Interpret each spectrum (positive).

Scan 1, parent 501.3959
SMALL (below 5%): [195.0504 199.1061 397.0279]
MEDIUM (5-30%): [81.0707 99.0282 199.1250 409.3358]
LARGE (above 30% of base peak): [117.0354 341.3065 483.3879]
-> Precursor loses H2O to 483.3879. Small ions: 81.0707 C6H9+. Formula: undetermined. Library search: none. RT 5.9 min.

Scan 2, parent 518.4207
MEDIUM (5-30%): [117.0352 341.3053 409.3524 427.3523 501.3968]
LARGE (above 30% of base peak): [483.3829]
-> Precursor loses NH3 to 501.3968. Ranked ion formulas (unconfirmed): C32H56NO4+ (50% of fragment height). Top candidate: [M+NH4]+ of C32H52O4. Assuming C32H56NO4+: assigned ions: 501.3968 C32H53O4+, 483.3829 C32H51O3+, 341.3053 C21H41O3+. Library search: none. RT 5.9 min.

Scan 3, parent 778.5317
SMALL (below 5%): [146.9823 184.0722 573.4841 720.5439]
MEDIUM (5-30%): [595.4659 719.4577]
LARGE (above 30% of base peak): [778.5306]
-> Tentative composition C42H78NNaO8P+. (p = 0.51). RT 5.9 min.
Fragment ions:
146.9823 = C2H5NaO4P+
778.5306 = C42H78NNaO8P+ (precursor)

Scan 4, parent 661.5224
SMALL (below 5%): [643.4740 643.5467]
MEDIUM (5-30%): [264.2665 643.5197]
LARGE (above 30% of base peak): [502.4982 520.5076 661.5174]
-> Likely the lipid PE-Cer 34:1;O2 (C36H73N2O6P, [M+H]+). (p = 0.73). RT 6.1 min.
Fragment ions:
502.4982 = C34H64NO+ (loss of C2H10NO5P)
520.5076 = C34H66NO2+ (loss of C2H8NO4P)
643.5197 = C36H72N2O5P+ (loss of H2O)

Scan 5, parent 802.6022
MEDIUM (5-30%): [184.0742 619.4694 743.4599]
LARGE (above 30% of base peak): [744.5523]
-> Tentative composition C43H85N3O8P+. Another ion of the same compound would help confirm this. (p = 0.60). RT 6.1 min.
Fragment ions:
184.0742 = C5H15NO4P+
619.4694 = C34H68O7P+ (loss of C9H17N3O)
744.5523 = C41H79NO8P+ (loss of C2H6N2)

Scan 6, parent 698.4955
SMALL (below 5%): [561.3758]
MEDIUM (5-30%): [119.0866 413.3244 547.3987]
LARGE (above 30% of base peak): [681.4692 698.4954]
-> Tentative composition C42H68NO7+. (p = 0.58). RT 6.2 min.
Fragment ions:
119.0866 = C9H11+
413.3244 = C24H45O5+
547.3987 = C33H55O6+ (loss of C9H13NO)
681.4692 = C42H65O7+ (loss of NH3)
698.4954 = C42H68NO7+ (precursor)
Chance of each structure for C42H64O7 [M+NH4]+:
CCCCCCCCCCCCCCCCCC(=O)OCC(O)C1OC(c2ccc(C)c(C)c2)OC2COC(c3ccc(C)c(C)c3)OC21, p=0.14
something else, p=0.86

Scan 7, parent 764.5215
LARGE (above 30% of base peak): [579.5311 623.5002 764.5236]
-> Tentative composition C43H75NO8P+. This scan alone may not settle the call. RT 6.4 min.

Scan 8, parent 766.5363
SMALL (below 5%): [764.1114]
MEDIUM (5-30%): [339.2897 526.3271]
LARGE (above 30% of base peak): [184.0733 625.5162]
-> Composition C43H77NO8P+; not identified further. RT 6.6 min.

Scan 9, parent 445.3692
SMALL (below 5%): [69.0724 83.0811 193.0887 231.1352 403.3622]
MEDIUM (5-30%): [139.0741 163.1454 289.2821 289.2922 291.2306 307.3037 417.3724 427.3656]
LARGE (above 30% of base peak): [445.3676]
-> Tentative composition C29H49O3+. This spectrum alone may not be enough to confirm it. RT 6.8 min.

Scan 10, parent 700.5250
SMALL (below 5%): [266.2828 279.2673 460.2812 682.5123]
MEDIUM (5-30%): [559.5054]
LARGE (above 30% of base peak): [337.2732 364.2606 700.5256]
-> Tentatively the lipid PE O-34:3 (C39H74NO7P, [M+H]+). (p = 0.58). RT 6.8 min.
Fragment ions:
279.2673 = C19H35O+
337.2732 = C21H37O3+
364.2606 = C18H39NO4P+
460.2812 = C23H43NO6P+
559.5054 = C37H67O3+ (loss of C2H8NO4P)
700.5256 = C39H75NO7P+ (precursor)

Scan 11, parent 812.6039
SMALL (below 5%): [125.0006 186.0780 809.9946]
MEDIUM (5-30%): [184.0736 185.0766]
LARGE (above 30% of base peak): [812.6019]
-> Likely the lipid PC 38:4 (C46H84NO8P, [M+H]+). The selected precursor is its M+2 isotope peak. (p = 0.78). RT 7.0 min.

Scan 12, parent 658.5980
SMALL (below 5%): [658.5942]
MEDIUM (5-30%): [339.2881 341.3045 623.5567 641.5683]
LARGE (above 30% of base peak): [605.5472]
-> Tentative composition C39H80NO6+. RT 7.1 min.
Fragment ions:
339.2881 = C21H39O3+
341.3045 = C21H41O3+
605.5472 = C39H73O4+ (loss of 2 H2O + NH3)
641.5683 = C39H77O6+ (loss of NH3)
658.5942 = C39H80NO6+ (precursor)

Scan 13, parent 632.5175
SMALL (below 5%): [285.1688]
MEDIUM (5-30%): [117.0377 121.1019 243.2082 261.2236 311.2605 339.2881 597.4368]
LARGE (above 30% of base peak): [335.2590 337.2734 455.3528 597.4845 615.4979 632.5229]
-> C39H70NO5+; most likely C39H66O5 as [M+NH4]+. No structure assigned. Class: Glycerolipids. This scan alone may not settle the call. (p = 0.83). RT 7.1 min.
Fragment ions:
121.1019 = C9H13+
261.2236 = C18H29O+
285.1688 = C15H25O5+
311.2605 = C19H35O3+
335.2590 = C21H35O3+
337.2734 = C21H37O3+
339.2881 = C21H39O3+
597.4845 = C39H65O4+ (loss of H2O + NH3)
615.4979 = C39H67O5+ (loss of NH3)
632.5229 = C39H70NO5+ (precursor)

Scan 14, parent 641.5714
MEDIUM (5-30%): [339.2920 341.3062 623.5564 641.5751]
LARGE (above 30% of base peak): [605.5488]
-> Tentative composition C39H77O6+. RT 7.1 min.
Fragment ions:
339.2920 = C21H39O3+
341.3062 = C21H41O3+
605.5488 = C39H73O4+ (loss of 2 H2O)
641.5751 = C39H77O6+ (precursor)

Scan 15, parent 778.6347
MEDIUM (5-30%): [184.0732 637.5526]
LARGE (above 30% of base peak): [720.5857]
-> Tentative composition C42H89N3O7P+. This scan alone may not settle the call. RT 7.1 min.

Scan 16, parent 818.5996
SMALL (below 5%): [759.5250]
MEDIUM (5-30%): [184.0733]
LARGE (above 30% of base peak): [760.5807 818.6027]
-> Tentatively the lipid PC O-40:7 (C48H84NO7P, [M+H]+). (p = 0.70). RT 7.2 min.
Fragment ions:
184.0733 = C5H15NO4P+
760.5807 = C46H81O6P+•
818.6027 = C48H85NO7P+ (precursor)

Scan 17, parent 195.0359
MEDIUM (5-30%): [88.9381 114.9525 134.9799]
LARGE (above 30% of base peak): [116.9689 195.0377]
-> Reads as inorganic or metal-containing ion. (p = 0.80). RT 7.2 min.

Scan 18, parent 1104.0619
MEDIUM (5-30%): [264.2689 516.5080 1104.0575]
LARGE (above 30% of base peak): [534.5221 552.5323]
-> Tentative composition C70H139N2O6+. Much of the strong signal is not assigned to this ion. RT 7.3 min.

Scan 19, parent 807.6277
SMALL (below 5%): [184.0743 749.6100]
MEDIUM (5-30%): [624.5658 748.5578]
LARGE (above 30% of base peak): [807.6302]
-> Likely the lipid SM 40:2;O2 (C45H89N2O6P, [M+Na]+). This scan alone may not settle the call. (p = 0.87). RT 7.3 min.
Fragment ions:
748.5578 = C42H80NNaO6P+ (loss of C3H9N)
807.6302 = C45H89N2NaO6P+ (precursor)

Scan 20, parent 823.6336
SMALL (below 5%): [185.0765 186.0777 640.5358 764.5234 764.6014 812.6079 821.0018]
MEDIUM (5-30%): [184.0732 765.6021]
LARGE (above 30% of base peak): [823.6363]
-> Tentatively the lipid PC O-40:5 (C48H88NO7P, [M+H]+). The selected precursor is its M+1 isotope peak. (p = 0.50). RT 7.3 min.

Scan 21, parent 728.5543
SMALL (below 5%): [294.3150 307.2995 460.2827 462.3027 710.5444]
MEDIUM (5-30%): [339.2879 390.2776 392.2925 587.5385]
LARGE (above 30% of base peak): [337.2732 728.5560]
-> Tentatively the lipid PE O-36:3 (C41H78NO7P, [M+H]+). (p = 0.52). RT 7.3 min.
Fragment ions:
307.2995 = C21H39O+
337.2732 = C21H37O3+
339.2879 = C21H39O3+
392.2925 = C20H43NO4P+
460.2827 = C23H43NO6P+
587.5385 = C39H71O3+ (loss of C2H8NO4P)
710.5444 = C41H77NO6P+ (loss of H2O)
728.5560 = C41H79NO7P+ (precursor)

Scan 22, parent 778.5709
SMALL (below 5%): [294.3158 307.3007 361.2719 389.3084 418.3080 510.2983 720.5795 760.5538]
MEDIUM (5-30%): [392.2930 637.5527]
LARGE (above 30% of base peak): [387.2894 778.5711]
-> Tentatively the lipid PE O-40:6 (C45H80NO7P, [M+H]+). (p = 0.55). RT 7.4 min.
Fragment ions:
307.3007 = C21H39O+
361.2719 = C23H37O3+
387.2894 = C25H39O3+
418.3080 = C22H45NO4P+
510.2983 = C27H45NO6P+
778.5711 = C45H81NO7P+ (precursor)

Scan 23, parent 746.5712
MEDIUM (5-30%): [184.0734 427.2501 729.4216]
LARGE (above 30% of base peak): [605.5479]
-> Tentative composition C41H81NO8P+. Class: Glycerophospholipids. This scan alone may not settle the call. (p = 0.85). RT 7.5 min.
Fragment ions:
184.0734 = C5H15NO4P+
605.5479 = C39H73O4+ (loss of C2H8NO4P)

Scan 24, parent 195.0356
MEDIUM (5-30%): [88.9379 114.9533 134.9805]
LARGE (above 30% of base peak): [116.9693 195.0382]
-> Reads as inorganic or metal-containing ion. (p = 0.80). RT 7.6 min.

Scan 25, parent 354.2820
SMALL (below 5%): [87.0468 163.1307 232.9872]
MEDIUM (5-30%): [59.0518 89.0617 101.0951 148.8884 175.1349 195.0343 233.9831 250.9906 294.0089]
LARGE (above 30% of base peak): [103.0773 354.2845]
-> Tentative composition C17H40NO6+. This scan alone may not settle the call. RT 7.6 min.

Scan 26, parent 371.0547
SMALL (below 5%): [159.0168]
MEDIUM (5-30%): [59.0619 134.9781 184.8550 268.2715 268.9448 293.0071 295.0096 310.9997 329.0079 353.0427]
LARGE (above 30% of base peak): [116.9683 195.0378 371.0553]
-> Reads as metal adduct ion. (p = 0.78). RT 7.6 min.

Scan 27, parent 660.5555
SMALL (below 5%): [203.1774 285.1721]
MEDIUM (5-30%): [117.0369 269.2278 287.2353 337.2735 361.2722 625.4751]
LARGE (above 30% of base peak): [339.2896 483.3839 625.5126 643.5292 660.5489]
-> Formula: undetermined. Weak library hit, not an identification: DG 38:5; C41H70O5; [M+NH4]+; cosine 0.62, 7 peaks. RT 7.7 min.

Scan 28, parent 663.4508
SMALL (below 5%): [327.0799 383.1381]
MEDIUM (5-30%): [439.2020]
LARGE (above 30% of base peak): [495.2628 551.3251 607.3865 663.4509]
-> Composition C42H64O4P+; not identified further. This scan alone may not settle the call. RT 7.7 min.

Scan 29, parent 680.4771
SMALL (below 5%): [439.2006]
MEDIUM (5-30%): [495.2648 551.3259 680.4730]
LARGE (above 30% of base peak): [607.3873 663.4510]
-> [M+NH4]+ of C42H63O4P; probably Tris(2,4-di-tert-butylphenyl)phosphate, CC(C)(C)c1ccc(OP(=O)(Oc2ccc(C(C)(C)C)cc2C(C)(C)C)Oc2ccc(C(C)(C)C)cc2C(C)(C)C)c(C(C)(C)C)c1 or a near isomer. Class: Organic phosphoric acids and derivatives. (p = 0.78). RT 7.7 min.
Fragment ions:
495.2648 = C30H40O4P+ (loss of C12H27N)
551.3259 = C34H48O4P+ (loss of C8H19N)
663.4510 = C42H64O4P+ (loss of NH3)
Chance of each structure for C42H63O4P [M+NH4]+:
Tris(2,4-di-tert-butylphenyl)phosphate, CC(C)(C)c1ccc(OP(=O)(Oc2ccc(C(C)(C)C)cc2C(C)(C)C)Oc2ccc(C(C)(C)C)cc2C(C)(C)C)c(C(C)(C)C)c1, p=0.41
tris(3,5-ditert-butylphenyl) phosphate, CC(C)(C)c1cc(OP(=O)(Oc2cc(C(C)(C)C)cc(C(C)(C)C)c2)Oc2cc(C(C)(C)C)cc(C(C)(C)C)c2)cc(C(C)(C)C)c1, p=0.04
something else, p=0.55

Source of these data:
Species: Homo sapiens
Study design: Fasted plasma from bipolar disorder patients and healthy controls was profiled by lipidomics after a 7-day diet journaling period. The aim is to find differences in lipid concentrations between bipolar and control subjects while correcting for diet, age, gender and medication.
Run details: clinical group: healthy control; material: fasted plasma; method: positive mode QTOF
Project: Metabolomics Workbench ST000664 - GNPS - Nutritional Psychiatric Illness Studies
